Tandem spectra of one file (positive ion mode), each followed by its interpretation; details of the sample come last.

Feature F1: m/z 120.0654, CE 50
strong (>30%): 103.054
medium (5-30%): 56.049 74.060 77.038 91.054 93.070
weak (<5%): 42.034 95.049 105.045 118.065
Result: The ion is C4H10NO3+. The spectrum may be mixed. It comes off at 5.3 min.

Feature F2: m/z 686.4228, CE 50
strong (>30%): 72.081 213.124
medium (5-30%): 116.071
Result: Ion formula probably C35H56N7O7+. It comes off at 5.3 min.

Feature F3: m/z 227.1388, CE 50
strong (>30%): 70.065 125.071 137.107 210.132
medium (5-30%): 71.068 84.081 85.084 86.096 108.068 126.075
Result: Likely formula C11H18N2O3 ([M+H]+, ion C11H19N2O3+). The spectrum may be mixed. It comes off at 5.3 min.
Peak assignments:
- m/z 70.065 C4H8N+ (loss of C7H11NO3)
- m/z 84.081 C5H10N+ (loss of C6H9NO3)
- m/z 86.096 C5H12N+ (loss of C6H7NO3)
- m/z 108.068 C6H8N2+•
- m/z 125.071 C6H9N2O+ (loss of C5H10O2)
- m/z 137.107 C8H13N2+ (loss of C3H6O3)

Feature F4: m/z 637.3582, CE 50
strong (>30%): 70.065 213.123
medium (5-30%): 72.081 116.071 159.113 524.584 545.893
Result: Small ions: 159.113 C7H15N2O2+, 116.071 C5H10NO2+, 72.081 C4H10N+, 70.065 C4H8N+. Commonly read as 70.065 (proline immonium), though other structures fit. It comes off at 5.3 min.

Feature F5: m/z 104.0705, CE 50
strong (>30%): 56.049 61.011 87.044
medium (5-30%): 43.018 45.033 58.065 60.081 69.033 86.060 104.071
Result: Likely formula C4H9NO2 ([M+H]+, ion C4H10NO2+). It comes off at 5.3 min.
Candidates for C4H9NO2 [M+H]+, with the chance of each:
- 0.11 (3-aminooxetan-3-yl)methanol, NC1(CO)COC1
- 0.89 none of these
Peak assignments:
- m/z 43.018 C2H3O+ (loss of C2H7NO)
- m/z 45.033 C2H5O+ (loss of C2H5NO)
- m/z 56.049 C3H6N+ (loss of CH4O2)
- m/z 58.065 C3H8N+ (loss of CH2O2)
- m/z 60.081 C3H10N+ (loss of CO2)
- m/z 69.033 C4H5O+ (loss of H2O + NH3)
- m/z 86.060 C4H8NO+ (loss of H2O)
- m/z 87.044 C4H7O2+ (loss of NH3)
- m/z 104.071 C4H10NO2+ (precursor)

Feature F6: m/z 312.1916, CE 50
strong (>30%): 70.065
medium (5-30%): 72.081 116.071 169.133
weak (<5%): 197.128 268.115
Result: [M+H]+ of C15H25N3O4; a weak lead is Pro-Val-Pro, CC(C)C(NC(=O)C1CCCN1)C(=O)N1CCCC1C(=O)O or something close to it. Likely class: Carboxylic acids and derivatives. It comes off at 5.3 min.
Candidates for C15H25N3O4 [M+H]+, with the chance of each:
- 0.64 Pro-Val-Pro, CC(C)C(NC(=O)C1CCCN1)C(=O)N1CCCC1C(=O)O
- 0.06 Val-pro-pro, CC(C)C(N)C(=O)N1CCCC1C(=O)N1CCCC1C(=O)O
- 0.30 none of these
Peak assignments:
- m/z 70.065 C4H8N+
- m/z 72.081 C4H10N+
- m/z 116.071 C5H10NO2+ (loss of C10H16N2O2)
- m/z 169.133 C9H17N2O+ (loss of C6H9NO3)
- m/z 197.128 C10H17N2O2+ (loss of C5H9NO2)

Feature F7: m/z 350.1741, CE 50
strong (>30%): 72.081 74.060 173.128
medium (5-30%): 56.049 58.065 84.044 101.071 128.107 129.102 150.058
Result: [M+H]+ of C14H27N3O5S; a weak lead is Thr-Val-Met, CSCCC(NC(=O)C(NC(=O)C(N)C(C)O)C(C)C)C(=O)O or something close to it. Likely class: Carboxylic acids and derivatives. It comes off at 5.3 min.
Candidates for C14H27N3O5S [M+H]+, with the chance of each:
- 0.68 Thr-Val-Met, CSCCC(NC(=O)C(NC(=O)C(N)C(C)O)C(C)C)C(=O)O
- 0.05 Val-Thr-Met, CSCCC(NC(=O)C(NC(=O)C(N)C(C)C)C(C)O)C(=O)O
- 0.27 none of these
Peak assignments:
- m/z 56.049 C3H6N+
- m/z 58.065 C3H8N+
- m/z 72.081 C4H10N+
- m/z 74.060 C3H8NO+
- m/z 84.044 C4H6NO+
- m/z 101.071 C4H9N2O+
- m/z 128.107 C7H14NO+
- m/z 129.102 C6H13N2O+
- m/z 150.058 C5H12NO2S+
- m/z 173.128 C8H17N2O2+ (loss of C6H11NO3S)

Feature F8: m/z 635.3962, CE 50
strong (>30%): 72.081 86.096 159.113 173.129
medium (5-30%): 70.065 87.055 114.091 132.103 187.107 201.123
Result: Likely formula C14H27N3O5 ([2M+H]+, ion C28H55N6O10+). This ion alone may not settle the call. It comes off at 5.3 min.
Peak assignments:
- m/z 70.065 C4H8N+
- m/z 72.081 C4H10N+
- m/z 86.096 C5H12N+
- m/z 87.055 C3H7N2O+
- m/z 114.091 C6H12NO+
- m/z 132.103 C6H14NO2+
- m/z 159.113 C7H15N2O2+
- m/z 173.129 C8H17N2O2+
- m/z 187.107 C8H15N2O3+
- m/z 201.123 C9H17N2O3+

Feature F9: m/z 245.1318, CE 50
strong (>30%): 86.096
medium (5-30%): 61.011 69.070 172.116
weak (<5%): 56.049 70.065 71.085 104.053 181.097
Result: Likely formula C11H20N2O2S ([M+H]+, ion C11H21N2O2S+). The spectrum may be mixed. It comes off at 5.3 min.
Candidates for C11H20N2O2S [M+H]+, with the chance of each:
- 0.08 3-butan-2-yl-6-(2-methylsulfanylethyl)piperazine-2,5-dione, CCC(C)C1NC(=O)C(CCSC)NC1=O (in silico)
- 0.05 cyclo(L-leucyl-methionyl), CSCCC1NC(=O)C(CC(C)C)NC1=O
- 0.87 none of these
Peak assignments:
- m/z 56.049 C3H6N+ (loss of C8H15NO2S)
- m/z 61.011 C2H5S+ (loss of C9H16N2O2)
- m/z 69.070 C5H9+ (loss of C6H12N2O2S)
- m/z 70.065 C4H8N+ (loss of C7H13NO2S)
- m/z 86.096 C5H12N+ (loss of C6H9NO2S)
- m/z 104.053 C4H10NS+ (loss of C7H11NO2)
- m/z 172.116 C9H18NS+ (loss of C2H3NO2)

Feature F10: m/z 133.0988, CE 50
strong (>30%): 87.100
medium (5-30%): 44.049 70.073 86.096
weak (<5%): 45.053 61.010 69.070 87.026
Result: Small ions: 86.096 C5H12N+, 44.049 C2H6N+. Commonly read as 86.096 (leucine or isoleucine immonium), though other structures fit. The spectrum may be mixed. It comes off at 5.4 min.

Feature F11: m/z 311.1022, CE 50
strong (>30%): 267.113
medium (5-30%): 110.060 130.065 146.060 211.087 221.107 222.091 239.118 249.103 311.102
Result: Likely formula C17H14N2O4 ([M+H]+, ion C17H15N2O4+). It comes off at 5.4 min.
Peak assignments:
- m/z 110.060 C6H8NO+
- m/z 130.065 C9H8N+ (loss of C8H7NO4)
- m/z 146.060 C9H8NO+ (loss of C8H7NO3)
- m/z 211.087 C13H11N2O+ (loss of C4H4O3)
- m/z 221.107 C15H13N2+ (loss of C2H2O4)
- m/z 222.091 C15H12NO+ (loss of C2H3NO3)
- m/z 239.118 C15H15N2O+ (loss of C2O3)
- m/z 249.103 C16H13N2O+ (loss of CH2O3)
- m/z 267.113 C16H15N2O2+ (loss of CO2)
- m/z 311.102 C17H15N2O4+ (precursor)

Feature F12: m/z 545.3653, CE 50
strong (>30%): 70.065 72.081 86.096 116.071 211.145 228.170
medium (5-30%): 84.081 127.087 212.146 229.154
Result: Small ions: 127.087 C6H11N2O+, 116.071 C5H10NO2+, 86.096 C5H12N+, 84.081 C5H10N+, 72.081 C4H10N+, 70.065 C4H8N+. Commonly read as 86.096 (leucine or isoleucine immonium), 84.081 (lysine or pipecolate immonium), 70.065 (proline immonium), though other structures fit. It comes off at 5.4 min.

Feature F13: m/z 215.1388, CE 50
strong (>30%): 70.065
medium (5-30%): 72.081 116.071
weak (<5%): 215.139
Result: [M+H]+ of C10H18N2O3; probably H-Pro-Val-OH, CC(C)C(NC(=O)C1CCCN1)C(=O)O or a near isomer. Likely class: Carboxylic acids and derivatives. It comes off at 5.4 min.
Candidates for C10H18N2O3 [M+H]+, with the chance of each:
- 0.78 H-Pro-Val-OH, CC(C)C(NC(=O)C1CCCN1)C(=O)O
- 0.22 none of these
Peak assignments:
- m/z 70.065 C4H8N+ (loss of C6H11NO3)
- m/z 72.081 C4H10N+ (loss of C6H9NO3)
- m/z 116.071 C5H10NO2+ (loss of C5H9NO)
- m/z 215.139 C10H19N2O3+ (precursor)

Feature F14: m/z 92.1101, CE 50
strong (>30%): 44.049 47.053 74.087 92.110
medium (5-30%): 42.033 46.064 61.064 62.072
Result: Precursor loses C2H7N to 47.053. It comes off at 5.4 min.

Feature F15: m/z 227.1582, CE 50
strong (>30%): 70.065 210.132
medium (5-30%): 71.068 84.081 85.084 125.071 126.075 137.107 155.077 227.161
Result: The ion is C11H20N3O2+. The selected precursor is its M+1 isotope peak. It comes off at 5.4 min.

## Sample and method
Acquired on: Thermo Orbitrap Exploris 240
Run type: pooled QC
Sample: material: Bacterial cells
Project: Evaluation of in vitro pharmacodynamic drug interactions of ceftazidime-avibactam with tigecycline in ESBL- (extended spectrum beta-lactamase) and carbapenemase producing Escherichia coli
